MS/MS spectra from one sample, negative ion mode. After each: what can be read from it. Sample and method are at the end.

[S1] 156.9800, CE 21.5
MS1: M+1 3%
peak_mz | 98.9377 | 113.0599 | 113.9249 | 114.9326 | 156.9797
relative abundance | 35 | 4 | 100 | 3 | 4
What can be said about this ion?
Likely inorganic or metal-containing ion. tR 1014 s.

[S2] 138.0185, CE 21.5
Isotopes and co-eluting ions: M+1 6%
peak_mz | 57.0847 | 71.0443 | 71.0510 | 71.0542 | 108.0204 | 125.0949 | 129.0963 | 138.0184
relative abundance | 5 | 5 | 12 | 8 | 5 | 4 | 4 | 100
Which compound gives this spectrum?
Likely inorganic or metal-containing ion. This scan alone may not settle the call. tR 1014 s.

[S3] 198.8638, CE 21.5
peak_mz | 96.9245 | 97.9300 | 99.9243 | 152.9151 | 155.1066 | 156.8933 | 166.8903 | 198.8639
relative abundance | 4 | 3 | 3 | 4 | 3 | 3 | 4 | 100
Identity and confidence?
Likely inorganic or metal-containing ion. tR 1015 s.

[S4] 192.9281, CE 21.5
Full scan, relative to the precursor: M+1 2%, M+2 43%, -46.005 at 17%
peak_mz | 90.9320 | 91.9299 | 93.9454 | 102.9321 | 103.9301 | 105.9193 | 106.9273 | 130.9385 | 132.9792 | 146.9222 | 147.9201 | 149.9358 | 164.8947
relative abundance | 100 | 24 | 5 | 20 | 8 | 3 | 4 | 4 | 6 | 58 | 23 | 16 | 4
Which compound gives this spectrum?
Likely inorganic or metal-containing ion. tR 1015 s.

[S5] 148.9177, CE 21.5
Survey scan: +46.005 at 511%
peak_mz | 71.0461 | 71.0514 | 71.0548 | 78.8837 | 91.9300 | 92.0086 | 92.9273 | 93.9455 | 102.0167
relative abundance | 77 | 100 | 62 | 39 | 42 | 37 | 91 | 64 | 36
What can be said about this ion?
Likely inorganic or metal-containing ion. tR 1016 s.

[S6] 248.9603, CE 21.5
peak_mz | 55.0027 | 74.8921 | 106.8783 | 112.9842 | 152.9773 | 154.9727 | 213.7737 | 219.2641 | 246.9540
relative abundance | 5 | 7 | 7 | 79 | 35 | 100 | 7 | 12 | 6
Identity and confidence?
Likely inorganic or metal-containing ion. tR 1016 s.

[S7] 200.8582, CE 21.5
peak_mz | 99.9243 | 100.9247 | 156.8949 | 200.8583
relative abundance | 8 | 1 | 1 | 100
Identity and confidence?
Likely inorganic or metal-containing ion. This scan alone may not settle the call. tR 1017 s.

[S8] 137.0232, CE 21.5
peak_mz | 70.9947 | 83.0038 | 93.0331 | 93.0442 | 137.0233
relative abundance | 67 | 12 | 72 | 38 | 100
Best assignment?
Likely inorganic or metal-containing ion. This scan alone may not settle the call. The spectrum may be mixed. tR 1017 s.

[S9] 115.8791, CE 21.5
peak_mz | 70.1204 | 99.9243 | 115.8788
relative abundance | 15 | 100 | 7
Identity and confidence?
Likely inorganic or metal-containing ion. This scan alone may not settle the call. The spectrum may be mixed. tR 1017 s.

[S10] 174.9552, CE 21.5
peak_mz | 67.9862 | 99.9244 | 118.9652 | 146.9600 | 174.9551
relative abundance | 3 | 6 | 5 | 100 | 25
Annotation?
Likely inorganic or metal-containing ion. tR 1018 s.

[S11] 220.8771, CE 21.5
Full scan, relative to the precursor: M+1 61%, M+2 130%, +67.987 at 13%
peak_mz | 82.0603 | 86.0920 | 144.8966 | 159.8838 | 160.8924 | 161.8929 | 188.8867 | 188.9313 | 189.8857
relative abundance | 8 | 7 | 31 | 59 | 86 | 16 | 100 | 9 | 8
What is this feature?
Likely inorganic or metal-containing ion. tR 1018 s.

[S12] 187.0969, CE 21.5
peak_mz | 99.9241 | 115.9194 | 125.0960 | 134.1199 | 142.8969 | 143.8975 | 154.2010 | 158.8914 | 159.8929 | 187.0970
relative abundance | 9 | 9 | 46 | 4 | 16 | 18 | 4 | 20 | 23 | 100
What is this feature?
Likely inorganic or metal-containing ion. This scan alone may not settle the call. tR 1019 s.

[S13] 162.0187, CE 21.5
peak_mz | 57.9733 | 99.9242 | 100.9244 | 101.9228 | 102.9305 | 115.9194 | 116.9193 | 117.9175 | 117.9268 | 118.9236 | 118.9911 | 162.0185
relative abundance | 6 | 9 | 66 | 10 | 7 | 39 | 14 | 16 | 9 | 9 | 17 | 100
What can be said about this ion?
Likely inorganic or metal-containing ion. The spectrum may be mixed. tR 1020 s.

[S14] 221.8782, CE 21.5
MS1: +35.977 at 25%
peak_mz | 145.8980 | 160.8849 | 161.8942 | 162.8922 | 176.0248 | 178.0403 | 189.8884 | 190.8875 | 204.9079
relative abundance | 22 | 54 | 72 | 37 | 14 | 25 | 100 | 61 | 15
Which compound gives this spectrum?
Likely inorganic or metal-containing ion. tR 1020 s.

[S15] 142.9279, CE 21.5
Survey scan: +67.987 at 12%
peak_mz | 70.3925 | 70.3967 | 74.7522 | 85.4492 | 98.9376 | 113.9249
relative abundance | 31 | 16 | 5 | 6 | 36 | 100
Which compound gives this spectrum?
Likely inorganic or metal-containing ion. This scan alone may not settle the call. tR 1020 s.

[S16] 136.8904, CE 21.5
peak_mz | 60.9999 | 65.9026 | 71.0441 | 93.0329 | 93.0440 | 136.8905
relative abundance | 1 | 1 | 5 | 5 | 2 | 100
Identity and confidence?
Likely inorganic or metal-containing ion. This scan alone may not settle the call. tR 1020 s.

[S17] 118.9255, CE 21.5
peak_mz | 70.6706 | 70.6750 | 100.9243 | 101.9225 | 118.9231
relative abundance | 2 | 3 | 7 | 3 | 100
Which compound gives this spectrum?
Likely inorganic or metal-containing ion. This scan alone may not settle the call. tR 1021 s.

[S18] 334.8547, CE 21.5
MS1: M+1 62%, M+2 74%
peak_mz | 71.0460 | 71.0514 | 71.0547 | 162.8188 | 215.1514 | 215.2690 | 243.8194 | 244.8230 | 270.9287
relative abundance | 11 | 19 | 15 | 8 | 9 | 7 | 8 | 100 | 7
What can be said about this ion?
Likely inorganic or metal-containing ion. tR 1023 s.

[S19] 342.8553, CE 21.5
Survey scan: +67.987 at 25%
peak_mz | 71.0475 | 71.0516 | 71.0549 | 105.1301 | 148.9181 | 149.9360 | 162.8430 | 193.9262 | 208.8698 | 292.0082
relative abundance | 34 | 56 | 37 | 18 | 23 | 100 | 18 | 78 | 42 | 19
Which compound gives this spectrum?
Likely inorganic or metal-containing ion. tR 1023 s.

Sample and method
Sample origin: Solanum lycopersicum
MS platform: Thermo Q Exactive Plus Orbitrap
Strain: Moneymaker
Method: C30 reversed phase, negative mode
Treatment: control (no waterlogging)
Material: roots
Extract: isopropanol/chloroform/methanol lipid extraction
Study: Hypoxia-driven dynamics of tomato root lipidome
